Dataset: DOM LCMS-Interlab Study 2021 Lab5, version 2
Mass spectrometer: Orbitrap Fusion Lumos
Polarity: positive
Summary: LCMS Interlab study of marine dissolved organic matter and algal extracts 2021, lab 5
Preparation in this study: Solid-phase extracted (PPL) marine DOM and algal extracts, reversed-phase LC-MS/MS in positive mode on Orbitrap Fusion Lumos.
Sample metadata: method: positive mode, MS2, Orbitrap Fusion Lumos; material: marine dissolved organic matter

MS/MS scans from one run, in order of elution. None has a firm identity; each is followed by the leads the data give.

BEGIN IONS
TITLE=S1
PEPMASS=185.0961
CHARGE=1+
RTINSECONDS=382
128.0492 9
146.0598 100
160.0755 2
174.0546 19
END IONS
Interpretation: Ion formula probably C13H13O+. Possibly formed in the source. Much of the strong signal is not assigned to this ion.

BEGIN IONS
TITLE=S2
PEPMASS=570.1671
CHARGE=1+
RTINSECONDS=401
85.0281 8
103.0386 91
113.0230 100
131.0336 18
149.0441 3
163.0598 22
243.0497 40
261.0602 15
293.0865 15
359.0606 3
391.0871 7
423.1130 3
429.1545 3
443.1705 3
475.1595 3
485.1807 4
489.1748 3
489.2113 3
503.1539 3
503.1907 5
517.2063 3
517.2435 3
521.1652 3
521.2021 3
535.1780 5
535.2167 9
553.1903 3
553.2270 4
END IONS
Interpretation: Likely formula C21H28O17 ([M+NH4]+, ion C21H32NO17+).
Fragment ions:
- 391.0871 C15H19O12+
- 293.0865 C11H17O9+
- 261.0602 C10H13O8+
- 243.0497 C10H11O7+
- 163.0598 C6H11O5+
- 131.0336 C5H7O4+
- 113.0230 C5H5O3+
- 103.0386 C4H7O3+
- 85.0281 C4H5O2+

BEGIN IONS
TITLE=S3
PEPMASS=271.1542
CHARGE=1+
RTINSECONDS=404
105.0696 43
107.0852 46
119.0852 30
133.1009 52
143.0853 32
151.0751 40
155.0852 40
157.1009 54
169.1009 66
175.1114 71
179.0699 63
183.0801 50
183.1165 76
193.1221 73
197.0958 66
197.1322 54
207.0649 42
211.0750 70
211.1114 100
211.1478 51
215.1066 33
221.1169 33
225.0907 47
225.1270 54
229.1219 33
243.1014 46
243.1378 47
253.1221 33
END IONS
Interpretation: Likely formula C14H22O5 ([M+H]+, ion C14H23O5+). A better scan would help confirm this.
Fragment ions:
- 221.1169 C13H17O3+
- 193.1221 C12H17O2+
- 183.0801 C13H11O+
- 175.1114 C12H15O+
- 169.1009 C13H13+
- 157.1009 C12H13+
- 155.0852 C12H11+
- 151.0751 C9H11O2+
- 143.0853 C11H11+
- 133.1009 C10H13+
- 119.0852 C9H11+
- 107.0852 C8H11+
- 105.0696 C8H9+

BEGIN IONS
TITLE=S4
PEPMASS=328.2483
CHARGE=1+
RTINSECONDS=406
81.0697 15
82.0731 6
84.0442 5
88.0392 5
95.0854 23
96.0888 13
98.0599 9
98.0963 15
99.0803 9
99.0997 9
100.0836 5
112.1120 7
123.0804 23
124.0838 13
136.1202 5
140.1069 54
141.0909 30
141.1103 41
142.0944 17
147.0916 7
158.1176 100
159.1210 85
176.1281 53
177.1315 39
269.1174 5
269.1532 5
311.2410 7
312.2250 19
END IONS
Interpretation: Tentatively CC(C)CC1NC(=O)CCCCCCCC(C)OC(=O)CC1O or a related isomer (C18H33NO4, [M+H]+).
Fragment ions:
- 176.1281 C8H18NO3+
- 158.1176 C8H16NO2+
- 141.0909 C8H13O2+
- 140.1069 C8H14NO+
- 123.0804 C8H11O+
- 112.1120 C7H14N+
- 99.0803 C6H11O+
- 98.0963 C6H12N+
- 98.0599 C5H8NO+
- 95.0854 C7H11+
- 88.0392 C3H6NO2+
- 84.0442 C4H6NO+
- 81.0697 C6H9+

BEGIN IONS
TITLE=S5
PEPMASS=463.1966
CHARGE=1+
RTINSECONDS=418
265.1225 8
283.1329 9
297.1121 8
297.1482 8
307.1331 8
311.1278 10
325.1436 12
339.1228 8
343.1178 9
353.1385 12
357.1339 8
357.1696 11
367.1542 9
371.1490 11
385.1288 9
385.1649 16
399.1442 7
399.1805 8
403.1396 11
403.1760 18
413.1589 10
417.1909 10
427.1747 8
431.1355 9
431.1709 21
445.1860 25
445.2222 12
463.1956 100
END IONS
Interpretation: Likely formula C24H30O9 ([M+H]+, ion C24H31O9+).
Fragment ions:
- 463.1956 C24H31O9+ precursor
- 445.1860 C24H29O8+
- 427.1747 C24H27O7+
- 417.1909 C23H29O7+
- 413.1589 C23H25O7+
- 399.1805 C23H27O6+
- 399.1442 C22H23O7+
- 385.1649 C22H25O6+
- 371.1490 C21H23O6+
- 367.1542 C22H23O5+
- 357.1696 C21H25O5+
- 353.1385 C21H21O5+
- 343.1178 C19H19O6+
- 325.1436 C20H21O4+
- 311.1278 C19H19O4+
- 297.1482 C19H21O3+
- 297.1121 C18H17O4+
- 283.1329 C18H19O3+
- 265.1225 C18H17O2+

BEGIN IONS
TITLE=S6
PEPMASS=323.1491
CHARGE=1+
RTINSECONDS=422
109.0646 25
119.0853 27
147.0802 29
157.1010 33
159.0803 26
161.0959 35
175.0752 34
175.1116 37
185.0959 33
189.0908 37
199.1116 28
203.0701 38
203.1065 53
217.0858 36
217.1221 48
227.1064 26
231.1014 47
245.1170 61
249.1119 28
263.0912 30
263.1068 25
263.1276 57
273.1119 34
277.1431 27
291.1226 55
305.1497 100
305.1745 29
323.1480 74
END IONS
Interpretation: Likely formula C17H22O6 ([M+H]+, ion C17H23O6+).
Fragment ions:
- 323.1480 C17H23O6+ precursor
- 291.1226 C16H19O5+
- 277.1431 C16H21O4+
- 273.1119 C16H17O4+
- 263.1276 C15H19O4+
- 263.0912 C14H15O5+
- 249.1119 C14H17O4+
- 245.1170 C15H17O3+
- 231.1014 C14H15O3+
- 227.1064 C15H15O2+
- 217.1221 C14H17O2+
- 217.0858 C13H13O3+
- 203.1065 C13H15O2+
- 203.0701 C12H11O3+
- 199.1116 C14H15O+
- 189.0908 C12H13O2+
- 185.0959 C13H13O+
- 175.1116 C12H15O+
- 175.0752 C11H11O2+
- 161.0959 C11H13O+
- 159.0803 C11H11O+
- 157.1010 C12H13+
- 147.0802 C10H11O+
- 119.0853 C9H11+
- 109.0646 C7H9O+

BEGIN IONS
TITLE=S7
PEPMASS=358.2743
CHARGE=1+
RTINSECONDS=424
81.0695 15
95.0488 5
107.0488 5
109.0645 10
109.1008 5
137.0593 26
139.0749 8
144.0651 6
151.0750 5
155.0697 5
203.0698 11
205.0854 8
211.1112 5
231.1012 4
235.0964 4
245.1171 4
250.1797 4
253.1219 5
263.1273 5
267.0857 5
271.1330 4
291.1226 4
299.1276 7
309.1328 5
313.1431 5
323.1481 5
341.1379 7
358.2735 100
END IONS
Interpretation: By mass alone: 155.0697 C8H11O3+, 151.0750 C9H11O2+, 144.0651 C6H10NO3+, 109.1008 C8H13+, 109.0645 C7H9O+, 107.0488 C7H7O+, 95.0488 C6H7O+, 81.0695 C6H9+.

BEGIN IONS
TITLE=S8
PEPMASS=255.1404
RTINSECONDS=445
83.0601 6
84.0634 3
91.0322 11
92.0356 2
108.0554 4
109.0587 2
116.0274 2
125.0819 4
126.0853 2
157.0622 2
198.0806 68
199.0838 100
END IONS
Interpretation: Ion formula probably C14H21O4+. What was isolated is the M+2 isotope of that ion.

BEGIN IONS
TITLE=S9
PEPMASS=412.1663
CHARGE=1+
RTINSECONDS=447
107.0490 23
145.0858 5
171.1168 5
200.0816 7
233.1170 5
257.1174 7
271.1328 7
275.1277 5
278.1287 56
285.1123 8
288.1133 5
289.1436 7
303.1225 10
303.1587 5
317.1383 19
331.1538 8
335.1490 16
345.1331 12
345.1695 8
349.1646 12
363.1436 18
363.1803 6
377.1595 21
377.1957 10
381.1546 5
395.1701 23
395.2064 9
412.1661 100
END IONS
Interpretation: By mass alone: 171.1168 C13H15+, 145.0858 C7H13O3+, 107.0490 C7H7O+.

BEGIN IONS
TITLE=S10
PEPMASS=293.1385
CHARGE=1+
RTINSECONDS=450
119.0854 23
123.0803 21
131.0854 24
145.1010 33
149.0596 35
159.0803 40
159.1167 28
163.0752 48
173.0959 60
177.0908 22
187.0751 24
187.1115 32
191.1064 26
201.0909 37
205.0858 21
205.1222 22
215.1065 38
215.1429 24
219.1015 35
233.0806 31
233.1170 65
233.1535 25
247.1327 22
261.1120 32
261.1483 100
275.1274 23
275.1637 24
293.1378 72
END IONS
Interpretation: Composition C16H21O5+; not identified further.
Fragment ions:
- 293.1378 C16H21O5+ precursor
- 275.1274 C16H19O4+
- 261.1120 C15H17O4+
- 247.1327 C15H19O3+
- 233.1170 C14H17O3+
- 233.0806 C13H13O4+
- 219.1015 C13H15O3+
- 215.1429 C15H19O+
- 215.1065 C14H15O2+
- 205.1222 C13H17O2+
- 205.0858 C12H13O3+
- 201.0909 C13H13O2+
- 191.1064 C12H15O2+
- 187.1115 C13H15O+
- 187.0751 C12H11O2+
- 177.0908 C11H13O2+
- 173.0959 C12H13O+
- 163.0752 C10H11O2+
- 159.1167 C12H15+
- 159.0803 C11H11O+
- 149.0596 C9H9O2+
- 145.1010 C11H13+
- 131.0854 C10H11+
- 123.0803 C8H11O+
- 119.0854 C9H11+

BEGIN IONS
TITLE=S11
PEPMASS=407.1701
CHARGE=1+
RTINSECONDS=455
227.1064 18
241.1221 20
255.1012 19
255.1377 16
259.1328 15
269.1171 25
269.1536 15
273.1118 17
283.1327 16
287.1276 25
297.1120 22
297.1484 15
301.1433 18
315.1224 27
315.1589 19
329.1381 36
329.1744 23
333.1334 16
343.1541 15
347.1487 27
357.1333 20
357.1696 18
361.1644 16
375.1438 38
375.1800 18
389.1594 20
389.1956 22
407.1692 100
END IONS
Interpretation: Tentatively Ailantinol A, COC(=O)C(C)C1CC(=O)OC2CC3C(C)=CC(=O)C(O)C3(C)C3C(=O)OCC213 or a related isomer (C21H26O8, [M+H]+).
Fragment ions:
- 407.1692 C21H27O8+ precursor
- 389.1594 C21H25O7+
- 375.1438 C20H23O7+
- 361.1644 C20H25O6+
- 357.1333 C20H21O6+
- 347.1487 C19H23O6+
- 343.1541 C20H23O5+
- 333.1334 C18H21O6+
- 329.1744 C20H25O4+
- 329.1381 C19H21O5+
- 315.1589 C19H23O4+
- 315.1224 C18H19O5+
- 301.1433 C18H21O4+
- 297.1484 C19H21O3+
- 297.1120 C18H17O4+
- 287.1276 C17H19O4+
- 283.1327 C18H19O3+
- 273.1118 C16H17O4+
- 269.1536 C18H21O2+
- 269.1171 C17H17O3+
- 259.1328 C16H19O3+
- 255.1377 C17H19O2+
- 255.1012 C16H15O3+
- 241.1221 C16H17O2+
- 227.1064 C15H15O2+

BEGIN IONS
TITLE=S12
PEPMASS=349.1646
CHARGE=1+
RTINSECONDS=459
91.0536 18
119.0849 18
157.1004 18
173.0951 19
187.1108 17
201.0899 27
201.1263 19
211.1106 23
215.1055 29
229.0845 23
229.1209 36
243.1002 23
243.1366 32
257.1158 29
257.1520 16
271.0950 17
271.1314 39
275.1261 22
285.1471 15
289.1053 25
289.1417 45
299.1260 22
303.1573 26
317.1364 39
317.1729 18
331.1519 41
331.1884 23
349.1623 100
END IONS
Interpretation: Likely formula C19H24O6 ([M+H]+, ion C19H25O6+).
Fragment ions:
- 349.1623 C19H25O6+ precursor
- 285.1471 C18H21O3+
- 257.1158 C16H17O3+
- 243.1366 C16H19O2+
- 243.1002 C15H15O3+
- 215.1055 C14H15O2+
- 211.1106 C15H15O+
- 201.1263 C14H17O+
- 201.0899 C13H13O2+
- 187.1108 C13H15O+
- 173.0951 C12H13O+
- 157.1004 C12H13+
- 119.0849 C9H11+
- 91.0536 C7H7+

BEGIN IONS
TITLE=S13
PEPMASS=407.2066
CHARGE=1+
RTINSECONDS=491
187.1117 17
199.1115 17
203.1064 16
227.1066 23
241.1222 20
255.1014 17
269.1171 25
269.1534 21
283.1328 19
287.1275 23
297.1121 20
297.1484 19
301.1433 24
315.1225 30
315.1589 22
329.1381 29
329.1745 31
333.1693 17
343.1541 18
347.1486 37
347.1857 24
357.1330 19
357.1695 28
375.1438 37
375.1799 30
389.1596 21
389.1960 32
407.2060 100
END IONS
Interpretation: Likely formula C22H30O7 ([M+H]+, ion C22H31O7+).
Fragment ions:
- 407.2060 C22H31O7+ precursor
- 389.1960 C22H29O6+
- 375.1799 C21H27O6+
- 357.1695 C21H25O5+
- 347.1857 C20H27O5+
- 347.1486 C19H23O6+
- 343.1541 C20H23O5+
- 333.1693 C19H25O5+
- 329.1745 C20H25O4+
- 329.1381 C19H21O5+
- 315.1589 C19H23O4+
- 301.1433 C18H21O4+
- 297.1484 C19H21O3+
- 287.1275 C17H19O4+
- 269.1534 C18H21O2+
- 241.1222 C16H17O2+
- 227.1066 C15H15O2+
- 203.1064 C13H15O2+
- 199.1115 C14H15O+
- 187.1117 C13H15O+

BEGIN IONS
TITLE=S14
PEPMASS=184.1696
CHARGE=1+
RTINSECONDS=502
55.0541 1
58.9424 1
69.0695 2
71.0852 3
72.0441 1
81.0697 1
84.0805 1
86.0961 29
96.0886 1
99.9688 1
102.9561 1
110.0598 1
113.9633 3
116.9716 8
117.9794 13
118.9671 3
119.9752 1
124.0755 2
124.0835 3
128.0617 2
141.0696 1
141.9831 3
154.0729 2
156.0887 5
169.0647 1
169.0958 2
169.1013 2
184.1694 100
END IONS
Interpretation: Likely formula C11H21NO ([M+H]+, ion C11H22NO+).
Fragment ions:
- 184.1694 C11H22NO+ precursor
- 86.0961 C5H12N+
- 72.0441 C3H6NO+
- 71.0852 C5H11+
- 69.0695 C5H9+
- 55.0541 C4H7+

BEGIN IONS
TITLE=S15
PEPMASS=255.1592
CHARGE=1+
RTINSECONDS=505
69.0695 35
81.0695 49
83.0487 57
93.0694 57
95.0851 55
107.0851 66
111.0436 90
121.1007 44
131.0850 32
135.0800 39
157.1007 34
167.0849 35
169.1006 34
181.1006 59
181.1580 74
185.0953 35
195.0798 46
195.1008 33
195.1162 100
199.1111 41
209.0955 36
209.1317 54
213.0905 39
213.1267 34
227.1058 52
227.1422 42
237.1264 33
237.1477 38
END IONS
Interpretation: Composition C14H23O4+; not identified further.
Fragment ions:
- 237.1477 C14H21O3+
- 195.1008 C11H15O3+
- 185.0953 C13H13O+
- 181.1580 C12H21O+
- 169.1006 C13H13+
- 167.0849 C13H11+
- 157.1007 C12H13+
- 135.0800 C9H11O+
- 131.0850 C10H11+
- 121.1007 C9H13+
- 111.0436 C6H7O2+
- 107.0851 C8H11+
- 95.0851 C7H11+
- 93.0694 C7H9+
- 83.0487 C5H7O+
- 81.0695 C6H9+
- 69.0695 C5H9+
